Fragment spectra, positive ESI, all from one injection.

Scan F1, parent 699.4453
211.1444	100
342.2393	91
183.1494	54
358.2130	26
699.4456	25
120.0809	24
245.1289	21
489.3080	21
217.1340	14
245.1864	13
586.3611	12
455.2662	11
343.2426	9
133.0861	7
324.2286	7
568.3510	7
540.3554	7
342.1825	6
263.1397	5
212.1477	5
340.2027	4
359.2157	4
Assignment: Tentative composition C37H59N6O7+. Observed at 4.5 min.
Peaks: m/z 183.1494 C10H19N2O+ | m/z 211.1444 C11H19N2O2+ | m/z 217.1340 C13H17N2O+ | m/z 245.1289 C14H17N2O2+ | m/z 245.1864 C12H25N2O3+ | m/z 263.1397 C14H19N2O3+ | m/z 324.2286 C17H30N3O3+ | m/z 340.2027 C20H26N3O2+ | m/z 342.1825 C19H24N3O3+ | m/z 342.2393 C17H32N3O4+ | m/z 358.2130 C20H28N3O3+ | m/z 455.2662 C25H35N4O4+ | m/z 489.3080 C26H41N4O5+ | m/z 540.3554 C30H46N5O4+ | m/z 568.3510 C31H46N5O5+ | m/z 586.3611 C31H48N5O6+ | m/z 699.4456 C37H59N6O7+ (precursor)

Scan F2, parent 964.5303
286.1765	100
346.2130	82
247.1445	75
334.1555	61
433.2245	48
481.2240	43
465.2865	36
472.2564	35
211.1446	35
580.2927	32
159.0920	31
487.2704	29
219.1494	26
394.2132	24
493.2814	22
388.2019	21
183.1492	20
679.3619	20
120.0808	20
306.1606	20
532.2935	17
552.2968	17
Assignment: Small ions: 159.0920 C10H11N2+. Commonly read as 159.0920 (tryptophan immonium), though other structures fit. Observed at 5.0 min.

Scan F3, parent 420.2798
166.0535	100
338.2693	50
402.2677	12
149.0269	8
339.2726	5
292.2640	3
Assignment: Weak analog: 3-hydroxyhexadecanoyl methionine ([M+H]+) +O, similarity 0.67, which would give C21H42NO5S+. Observed at 6.6 min.

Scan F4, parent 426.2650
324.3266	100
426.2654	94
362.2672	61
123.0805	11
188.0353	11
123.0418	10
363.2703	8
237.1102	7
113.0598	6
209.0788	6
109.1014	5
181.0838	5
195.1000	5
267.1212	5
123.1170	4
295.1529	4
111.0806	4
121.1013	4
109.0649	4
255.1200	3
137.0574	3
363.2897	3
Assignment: The ion is C21H41NNaO4S+. This ion alone may not settle the call. Observed at 7.6 min.

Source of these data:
Source: Rhodococcus sp. OK270
Mass spectrometer: Q Exactive
Preparation in this study: Culture supernatant dried, extracted with methanol:water 1:1; reverse phase C18 LC-MS/MS on Q Exactive, positive electrospray ionization.
Method: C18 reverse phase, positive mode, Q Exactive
Material: culture supernatant
Extract: methanol-water (1:1)
Medium: R2A
Strain: Rhodococcus sp. OK270
Title: Populus trees 153 microbial isolates
